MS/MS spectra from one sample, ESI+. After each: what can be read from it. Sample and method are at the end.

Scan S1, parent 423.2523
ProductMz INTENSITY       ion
 180.9915      9999 C4H6O6P+
 162.9809      4150 C4H4O5P+
 134.9859      3039 C3H4O4P+
 152.9965      2190 C3H6O5P+
 181.9948       471
 199.0025       402
 237.0527       314
Annotation: [M+H]+ of C20H39O7P; best candidate, uncertain: dibutyl 2-dibutoxyphosphorylbutanedioate, CCCCOC(=O)CC(C(=O)OCCCC)P(=O)(OCCCC)OCCCC. Confidence 0.64. Elutes at 7.6 min.
Structure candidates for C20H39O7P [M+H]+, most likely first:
  dibutyl 2-dibutoxyphosphorylbutanedioate, CCCCOC(=O)CC(C(=O)OCCCC)P(=O)(OCCCC)OCCCC, p=0.64
  not listed, p=0.36

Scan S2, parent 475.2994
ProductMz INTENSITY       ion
 307.1118      9999 C16H20O4P+ (loss of C12H24)
 251.0479      9457 C12H12O4P+
 363.1754      7983 C20H28O4P+ (loss of C8H16)
 364.1742      1902
 308.1114      1755
 472.3724      1560
 252.0500      1535
 473.3687       746
 475.3033       489 precursor
Annotation: Likely formula C28H43O4P ([M+H]+, ion C28H44O4P+). Confidence 0.89. Elutes at 8.0 min.
Structure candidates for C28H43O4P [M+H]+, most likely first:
  bis(2,4-ditert-butylphenyl) hydrogen phosphate, CC(C)(C)c1ccc(OP(=O)(O)Oc2ccc(C(C)(C)C)cc2C(C)(C)C)c(C(C)(C)C)c1, p=0.30
  bis(2,6-ditert-butylphenyl) hydrogen phosphate, CC(C)(C)c1cccc(C(C)(C)C)c1OP(=O)(O)Oc1c(C(C)(C)C)cccc1C(C)(C)C, p=0.07
  CC(C)(C)CC(C)(C)c1ccc(OP(=O)(O)Oc2ccc(C(C)(C)CC(C)(C)C)cc2)cc1, p=0.04
  bis(3,5-ditert-butylphenyl) hydrogen phosphate, CC(C)(C)c1cc(OP(=O)(O)Oc2cc(C(C)(C)C)cc(C(C)(C)C)c2)cc(C(C)(C)C)c1, p=0.03
  not listed, p=0.56

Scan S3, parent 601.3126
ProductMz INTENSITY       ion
 601.3128      9999 precursor
 315.0992      3940
 545.2509      1300 C24H43NaO10P+ (loss of C4H8)
 259.0367      1205
 499.2446      1164
 527.2419      1127 C24H41NaO9P+ (loss of C4H10O)
 179.0707       817
 471.1778       735 C20H33NaO9P+ (loss of C8H18O)
 528.2482       564
 501.2587       479 C23H43NaO8P+ (loss of C5H8O2)
 500.2448       380
 443.1873       375 C19H33NaO8P+ (loss of C9H18O2)
 159.0198       354 C4H9NaO3P+
 546.2602       282
 316.1011       277
 233.0805       251
 427.1841       251
 445.1914       196
 215.0506       184
 260.0375       178
 472.1715       176
 241.0218       170
Annotation: Likely formula C28H51O10P ([M+Na]+, ion C28H51NaO10P+). Confidence 0.84. Elutes at 8.3 min.

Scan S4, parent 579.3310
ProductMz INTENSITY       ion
 262.9977      9999
 180.9918      6259 C4H6O6P+
 244.9872      3327 C8H6O7P+
 235.0028      2612
 216.9922      1573 C7H6O6P+
 319.0603      1499
 162.9817      1366 C4H4O5P+
 219.0088       994
 264.0024       992
 237.0543       856
 449.1960       853 C20H34O9P+ (loss of C8H18O)
 393.1298       544 C16H26O9P+ (loss of C12H26O)
 152.9971       522 C3H6O5P+
 134.9866       426 C3H4O4P+
 145.0056       400
 293.1184       393
 188.9954       376
 375.1222       356
 275.0685       318
 291.0636       306
 181.9943       301
 191.0118       287
Annotation: Likely formula C28H51O10P ([M+H]+, ion C28H52O10P+). This scan alone may not settle the call. Confidence 0.80. Elutes at 8.3 min.
Structure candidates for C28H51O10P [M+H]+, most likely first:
  CCCCOC(=O)CC(C(=O)OCCCC)P(=O)(OCCCC)C(CC(=O)OCCCC)C(=O)OCCCC (in silico), p=0.13
  not listed, p=0.87

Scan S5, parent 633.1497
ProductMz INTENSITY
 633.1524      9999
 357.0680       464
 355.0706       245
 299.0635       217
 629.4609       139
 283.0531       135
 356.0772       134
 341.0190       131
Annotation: Likely siloxane background ion. Confidence 0.95. Elutes at 9.1 min.

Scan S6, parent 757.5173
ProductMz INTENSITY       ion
 757.5233      9999 precursor
 184.0746      9325 C5H15NO4P+
 184.8899       609
 284.8177       609
 337.1058       572
Annotation: A weak lead: PS O-34:5, C40H70NO9P, [M+NH4]+. Confidence 0.53. Elutes at 9.4 min.

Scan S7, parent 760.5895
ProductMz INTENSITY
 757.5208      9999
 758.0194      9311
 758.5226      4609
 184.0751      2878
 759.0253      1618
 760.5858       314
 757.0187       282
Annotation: The ion is C42H83NO8P+. Much of the strong signal is not assigned to this ion. Elutes at 9.5 min.

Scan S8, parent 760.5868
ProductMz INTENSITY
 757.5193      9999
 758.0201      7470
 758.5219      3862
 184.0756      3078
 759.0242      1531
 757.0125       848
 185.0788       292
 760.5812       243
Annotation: The ion is C42H83NO8P+. Much of the strong signal is not assigned to this ion. Elutes at 9.5 min.

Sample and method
Organism or sample type: Homo sapiens
Instrument: maXis
Treatment: before probiotic supplement
Material: vaginal swab
Method: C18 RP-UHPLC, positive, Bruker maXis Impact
Clinical group: pregnant
Data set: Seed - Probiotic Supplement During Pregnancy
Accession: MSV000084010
